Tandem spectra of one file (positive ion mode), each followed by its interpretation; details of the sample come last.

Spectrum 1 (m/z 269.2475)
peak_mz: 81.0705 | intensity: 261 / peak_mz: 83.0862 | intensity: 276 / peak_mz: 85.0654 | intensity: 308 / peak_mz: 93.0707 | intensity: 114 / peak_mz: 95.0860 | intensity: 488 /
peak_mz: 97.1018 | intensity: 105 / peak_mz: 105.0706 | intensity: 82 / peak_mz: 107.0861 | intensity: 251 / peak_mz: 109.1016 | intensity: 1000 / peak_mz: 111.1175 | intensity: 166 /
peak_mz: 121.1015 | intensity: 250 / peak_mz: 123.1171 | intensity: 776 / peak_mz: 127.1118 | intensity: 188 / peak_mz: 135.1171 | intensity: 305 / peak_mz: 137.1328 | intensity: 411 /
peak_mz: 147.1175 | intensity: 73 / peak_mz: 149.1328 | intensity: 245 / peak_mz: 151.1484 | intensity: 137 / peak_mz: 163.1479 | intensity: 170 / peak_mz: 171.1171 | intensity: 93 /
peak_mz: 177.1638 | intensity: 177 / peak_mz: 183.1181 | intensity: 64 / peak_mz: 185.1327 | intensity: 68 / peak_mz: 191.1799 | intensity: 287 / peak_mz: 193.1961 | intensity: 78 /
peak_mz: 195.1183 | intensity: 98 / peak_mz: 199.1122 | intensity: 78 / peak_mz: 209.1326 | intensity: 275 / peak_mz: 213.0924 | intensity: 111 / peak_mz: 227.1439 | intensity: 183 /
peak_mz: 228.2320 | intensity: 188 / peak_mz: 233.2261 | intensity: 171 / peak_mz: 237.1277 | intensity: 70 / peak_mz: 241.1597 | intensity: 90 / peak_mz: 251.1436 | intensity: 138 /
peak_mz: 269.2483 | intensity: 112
Likely formula C17H32O2 ([M+H]+, ion C17H33O2+). Retention 10.5 min.
Annotated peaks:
- 269.2483 C17H33O2+ (precursor)
- 193.1961 C14H25+ (C3H8O2 lost)
- 191.1799 C14H23+ (C3H10O2 lost)
- 151.1484 C11H19+
- 147.1175 C11H15+
- 137.1328 C10H17+
- 135.1171 C10H15+
- 127.1118 C8H15O+
- 123.1171 C9H15+
- 121.1015 C9H13+
- 111.1175 C8H15+
- 109.1016 C8H13+
- 107.0861 C8H11+
- 105.0706 C8H9+
- 97.1018 C7H13+
- 95.0860 C7H11+
- 93.0707 C7H9+
- 85.0654 C5H9O+
- 83.0862 C6H11+
- 81.0705 C6H9+

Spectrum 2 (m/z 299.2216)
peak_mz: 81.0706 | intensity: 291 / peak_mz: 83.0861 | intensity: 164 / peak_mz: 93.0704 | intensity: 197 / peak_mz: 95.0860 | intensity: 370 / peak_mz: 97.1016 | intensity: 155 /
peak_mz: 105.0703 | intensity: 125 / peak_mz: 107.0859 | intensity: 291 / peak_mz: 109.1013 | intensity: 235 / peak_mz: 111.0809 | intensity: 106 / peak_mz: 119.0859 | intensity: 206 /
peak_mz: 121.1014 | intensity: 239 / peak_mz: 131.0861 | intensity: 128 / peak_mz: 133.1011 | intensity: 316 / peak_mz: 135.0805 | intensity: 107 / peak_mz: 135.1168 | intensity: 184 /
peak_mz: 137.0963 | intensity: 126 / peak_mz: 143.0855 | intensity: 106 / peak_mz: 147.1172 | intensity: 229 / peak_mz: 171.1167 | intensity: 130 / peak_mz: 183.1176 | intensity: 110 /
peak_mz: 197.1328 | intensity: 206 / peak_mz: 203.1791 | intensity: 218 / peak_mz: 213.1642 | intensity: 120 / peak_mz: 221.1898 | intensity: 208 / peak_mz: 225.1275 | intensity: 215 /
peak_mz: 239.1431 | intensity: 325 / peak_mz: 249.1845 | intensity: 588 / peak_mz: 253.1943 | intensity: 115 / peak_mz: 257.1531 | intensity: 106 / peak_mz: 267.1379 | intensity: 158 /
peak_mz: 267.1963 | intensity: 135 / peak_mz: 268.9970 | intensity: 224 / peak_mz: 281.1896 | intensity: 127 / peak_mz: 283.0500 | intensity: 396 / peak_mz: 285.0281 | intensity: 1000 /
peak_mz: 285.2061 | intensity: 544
Composition C17H31O4+; not identified further. Retention 10.5 min.

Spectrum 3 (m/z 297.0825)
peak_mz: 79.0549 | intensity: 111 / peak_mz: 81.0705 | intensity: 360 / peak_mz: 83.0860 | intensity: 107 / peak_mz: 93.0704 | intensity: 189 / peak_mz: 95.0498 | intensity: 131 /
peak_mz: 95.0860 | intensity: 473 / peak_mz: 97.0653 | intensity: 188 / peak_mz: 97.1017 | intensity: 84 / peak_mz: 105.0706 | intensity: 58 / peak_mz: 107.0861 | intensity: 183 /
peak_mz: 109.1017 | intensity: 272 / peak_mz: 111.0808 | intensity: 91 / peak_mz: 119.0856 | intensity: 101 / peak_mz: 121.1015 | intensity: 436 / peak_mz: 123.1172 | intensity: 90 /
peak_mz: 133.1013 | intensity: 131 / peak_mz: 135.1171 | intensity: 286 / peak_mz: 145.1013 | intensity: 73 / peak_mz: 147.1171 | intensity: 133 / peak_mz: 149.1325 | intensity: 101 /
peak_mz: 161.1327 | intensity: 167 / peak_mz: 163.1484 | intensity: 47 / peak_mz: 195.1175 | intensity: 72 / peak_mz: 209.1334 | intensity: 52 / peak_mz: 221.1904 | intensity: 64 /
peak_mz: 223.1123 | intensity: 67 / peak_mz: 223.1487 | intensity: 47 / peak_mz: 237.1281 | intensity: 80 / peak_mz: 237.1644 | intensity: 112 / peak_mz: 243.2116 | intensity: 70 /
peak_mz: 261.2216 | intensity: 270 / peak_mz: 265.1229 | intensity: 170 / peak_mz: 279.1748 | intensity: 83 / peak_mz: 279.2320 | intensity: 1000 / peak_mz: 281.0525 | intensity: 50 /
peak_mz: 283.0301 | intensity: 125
By mass alone: 97.0653 C6H9O+, 95.0860 C7H11+, 95.0498 C6H7O+, 93.0704 C7H9+, 83.0860 C6H11+, 81.0705 C6H9+, 79.0549 C6H7+. Retention 10.5 min.

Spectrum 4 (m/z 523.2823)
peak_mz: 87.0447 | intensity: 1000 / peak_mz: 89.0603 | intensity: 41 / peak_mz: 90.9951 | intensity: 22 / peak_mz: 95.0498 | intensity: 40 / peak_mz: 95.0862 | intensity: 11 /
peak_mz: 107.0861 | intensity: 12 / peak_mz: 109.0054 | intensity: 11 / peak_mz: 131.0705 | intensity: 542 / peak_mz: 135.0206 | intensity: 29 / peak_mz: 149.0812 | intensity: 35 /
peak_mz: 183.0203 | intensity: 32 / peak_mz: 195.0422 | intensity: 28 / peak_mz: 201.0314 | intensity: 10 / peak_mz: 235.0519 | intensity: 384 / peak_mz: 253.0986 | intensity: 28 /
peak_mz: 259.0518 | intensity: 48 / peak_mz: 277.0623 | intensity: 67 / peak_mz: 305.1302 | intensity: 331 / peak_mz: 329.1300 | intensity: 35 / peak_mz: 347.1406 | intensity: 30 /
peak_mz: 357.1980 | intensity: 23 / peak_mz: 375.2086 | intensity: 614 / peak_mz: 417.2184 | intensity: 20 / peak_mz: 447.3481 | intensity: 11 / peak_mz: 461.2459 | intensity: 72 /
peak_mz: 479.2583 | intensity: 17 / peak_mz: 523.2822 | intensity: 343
By mass alone: 131.0705 C6H11O3+, 87.0447 C4H7O2+. Retention 10.6 min.

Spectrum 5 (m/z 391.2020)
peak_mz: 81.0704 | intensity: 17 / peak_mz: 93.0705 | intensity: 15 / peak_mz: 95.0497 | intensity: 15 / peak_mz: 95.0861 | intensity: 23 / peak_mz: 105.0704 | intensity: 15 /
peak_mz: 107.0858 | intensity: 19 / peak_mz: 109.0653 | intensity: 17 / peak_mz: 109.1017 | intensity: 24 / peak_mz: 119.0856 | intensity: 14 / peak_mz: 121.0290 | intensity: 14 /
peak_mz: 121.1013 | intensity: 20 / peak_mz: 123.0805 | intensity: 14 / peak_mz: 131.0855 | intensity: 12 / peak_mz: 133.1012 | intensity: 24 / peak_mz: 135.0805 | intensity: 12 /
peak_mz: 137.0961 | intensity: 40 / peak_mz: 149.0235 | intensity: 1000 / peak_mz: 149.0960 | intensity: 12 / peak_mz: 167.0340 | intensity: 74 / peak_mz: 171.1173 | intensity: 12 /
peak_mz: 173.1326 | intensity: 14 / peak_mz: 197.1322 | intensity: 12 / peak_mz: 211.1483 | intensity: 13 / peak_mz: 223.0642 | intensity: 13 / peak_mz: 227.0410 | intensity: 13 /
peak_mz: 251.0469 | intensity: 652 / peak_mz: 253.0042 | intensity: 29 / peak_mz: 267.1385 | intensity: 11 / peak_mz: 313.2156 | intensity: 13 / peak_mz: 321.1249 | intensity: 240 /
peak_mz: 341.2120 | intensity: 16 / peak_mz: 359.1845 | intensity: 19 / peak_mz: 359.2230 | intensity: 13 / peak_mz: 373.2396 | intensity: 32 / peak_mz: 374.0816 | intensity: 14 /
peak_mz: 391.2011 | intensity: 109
Composition C22H32O4P+; not identified further. Retention 10.5 min.

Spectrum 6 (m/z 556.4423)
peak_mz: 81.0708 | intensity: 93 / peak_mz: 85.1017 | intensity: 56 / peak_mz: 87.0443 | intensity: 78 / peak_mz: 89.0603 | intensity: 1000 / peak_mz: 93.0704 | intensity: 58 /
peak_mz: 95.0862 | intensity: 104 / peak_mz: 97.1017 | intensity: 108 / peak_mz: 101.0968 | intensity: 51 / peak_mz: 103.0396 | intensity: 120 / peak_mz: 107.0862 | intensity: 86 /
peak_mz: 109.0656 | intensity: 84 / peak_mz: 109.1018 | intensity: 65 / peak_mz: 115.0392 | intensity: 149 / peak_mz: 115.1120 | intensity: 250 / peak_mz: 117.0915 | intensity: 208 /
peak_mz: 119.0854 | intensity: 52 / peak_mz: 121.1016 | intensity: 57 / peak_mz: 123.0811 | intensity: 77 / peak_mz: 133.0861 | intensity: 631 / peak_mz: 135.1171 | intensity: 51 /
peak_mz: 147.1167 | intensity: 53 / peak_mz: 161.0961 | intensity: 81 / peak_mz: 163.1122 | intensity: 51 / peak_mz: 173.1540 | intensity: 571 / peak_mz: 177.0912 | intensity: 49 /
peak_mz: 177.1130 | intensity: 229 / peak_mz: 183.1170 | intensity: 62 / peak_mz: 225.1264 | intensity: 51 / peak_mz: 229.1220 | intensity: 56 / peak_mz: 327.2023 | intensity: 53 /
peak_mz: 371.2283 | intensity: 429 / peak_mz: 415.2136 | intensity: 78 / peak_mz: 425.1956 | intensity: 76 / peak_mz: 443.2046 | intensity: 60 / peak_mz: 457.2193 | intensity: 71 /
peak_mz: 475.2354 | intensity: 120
Likely formula C28H58O9 ([M+NH4]+, ion C28H62NO9+). Retention 10.5 min.
Annotated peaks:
- 371.2283 C16H35O9+
- 327.2023 C14H31O8+
- 183.1170 C14H15+
- 177.1130 C8H17O4+
- 177.0912 C11H13O2+
- 173.1540 C10H21O2+
- 163.1122 C11H15O+
- 161.0961 C11H13O+
- 147.1167 C11H15+
- 135.1171 C10H15+
- 133.0861 C6H13O3+
- 123.0811 C8H11O+
- 121.1016 C9H13+
- 119.0854 C9H11+
- 117.0915 C6H13O2+
- 115.1120 C7H15O+
- 115.0392 C5H7O3+
- 109.1018 C8H13+
- 109.0656 C7H9O+
- 107.0862 C8H11+
- 103.0396 C4H7O3+
- 101.0968 C6H13O+
- 97.1017 C7H13+
- 95.0862 C7H11+
- 93.0704 C7H9+
- 89.0603 C4H9O2+
- 87.0443 C4H7O2+
- 85.1017 C6H13+
- 81.0708 C6H9+
Chance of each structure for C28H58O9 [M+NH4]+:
- Octaethylene glycol monododecyl ether, CCCCCCCCCCCCOCCOCCOCCOCCOCCOCCOCCOCCO, p=50%
- other, p=50%

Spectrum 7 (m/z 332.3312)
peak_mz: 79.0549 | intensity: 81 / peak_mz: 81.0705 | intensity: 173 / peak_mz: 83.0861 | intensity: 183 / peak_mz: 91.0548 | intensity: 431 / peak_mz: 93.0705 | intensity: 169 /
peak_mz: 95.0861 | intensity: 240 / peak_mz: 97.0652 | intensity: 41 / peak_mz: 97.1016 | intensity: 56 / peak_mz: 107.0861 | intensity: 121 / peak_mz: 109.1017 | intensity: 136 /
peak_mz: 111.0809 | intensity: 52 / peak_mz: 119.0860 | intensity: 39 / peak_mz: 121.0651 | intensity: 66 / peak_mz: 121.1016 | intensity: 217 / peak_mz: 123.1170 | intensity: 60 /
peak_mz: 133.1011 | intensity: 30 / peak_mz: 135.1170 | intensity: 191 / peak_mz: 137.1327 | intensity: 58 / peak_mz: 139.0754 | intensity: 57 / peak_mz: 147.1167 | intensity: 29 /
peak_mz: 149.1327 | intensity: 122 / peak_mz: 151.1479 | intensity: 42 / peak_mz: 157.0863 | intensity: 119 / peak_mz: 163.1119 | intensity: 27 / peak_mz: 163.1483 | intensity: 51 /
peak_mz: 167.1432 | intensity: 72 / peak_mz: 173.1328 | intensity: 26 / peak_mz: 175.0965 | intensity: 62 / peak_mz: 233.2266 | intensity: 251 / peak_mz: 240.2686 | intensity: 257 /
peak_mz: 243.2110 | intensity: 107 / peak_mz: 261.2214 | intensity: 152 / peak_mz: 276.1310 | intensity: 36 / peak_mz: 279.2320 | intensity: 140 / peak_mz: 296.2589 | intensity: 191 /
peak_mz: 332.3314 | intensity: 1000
Ion formula probably C23H42N+. Retention 10.5 min.
Annotated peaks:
- 332.3314 C23H42N+ (precursor)
- 240.2686 C16H34N+ (C7H8 lost)
- 233.2266 C17H29+ (C6H13N lost)
- 173.1328 C13H17+
- 163.1483 C12H19+
- 151.1479 C11H19+
- 149.1327 C11H17+
- 147.1167 C11H15+
- 137.1327 C10H17+
- 135.1170 C10H15+
- 133.1011 C10H13+
- 123.1170 C9H15+
- 121.1016 C9H13+
- 119.0860 C9H11+
- 109.1017 C8H13+
- 107.0861 C8H11+
- 97.1016 C7H13+
- 95.0861 C7H11+
- 93.0705 C7H9+
- 91.0548 C7H7+
- 83.0861 C6H11+
- 81.0705 C6H9+
- 79.0549 C6H7+

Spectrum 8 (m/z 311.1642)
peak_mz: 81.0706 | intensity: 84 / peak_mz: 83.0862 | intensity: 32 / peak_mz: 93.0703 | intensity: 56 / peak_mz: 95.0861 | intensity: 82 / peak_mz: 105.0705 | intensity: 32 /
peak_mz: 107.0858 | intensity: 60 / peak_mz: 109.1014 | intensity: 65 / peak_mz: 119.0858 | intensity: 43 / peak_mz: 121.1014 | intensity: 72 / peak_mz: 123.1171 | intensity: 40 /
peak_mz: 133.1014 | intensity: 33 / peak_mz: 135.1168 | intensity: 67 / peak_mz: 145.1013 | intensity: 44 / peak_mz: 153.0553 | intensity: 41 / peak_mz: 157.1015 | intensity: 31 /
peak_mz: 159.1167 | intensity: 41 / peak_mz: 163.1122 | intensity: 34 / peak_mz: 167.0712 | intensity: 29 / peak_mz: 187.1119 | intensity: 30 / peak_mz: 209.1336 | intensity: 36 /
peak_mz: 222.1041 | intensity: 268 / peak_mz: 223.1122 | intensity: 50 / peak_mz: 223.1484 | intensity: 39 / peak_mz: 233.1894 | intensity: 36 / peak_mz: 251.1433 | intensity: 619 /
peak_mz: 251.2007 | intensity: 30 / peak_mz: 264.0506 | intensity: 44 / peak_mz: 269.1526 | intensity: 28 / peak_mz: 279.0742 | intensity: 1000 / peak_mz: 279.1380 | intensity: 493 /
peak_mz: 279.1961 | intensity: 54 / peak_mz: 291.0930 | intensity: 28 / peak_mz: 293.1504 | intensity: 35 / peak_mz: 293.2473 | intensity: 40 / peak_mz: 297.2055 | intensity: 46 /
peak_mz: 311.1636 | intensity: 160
Composition C20H23O3+; not identified further. Retention 10.5 min.

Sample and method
Source given for the study: environmental samples
Acquired on: Q Exactive
Preparation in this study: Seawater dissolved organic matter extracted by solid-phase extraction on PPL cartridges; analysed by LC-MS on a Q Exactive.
Extract: solid-phase extraction, PPL cartridge
Material: seawater dissolved organic matter
Setting: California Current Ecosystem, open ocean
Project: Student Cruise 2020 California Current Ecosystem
Keywords: DOM, Ocean, CCE
Accession: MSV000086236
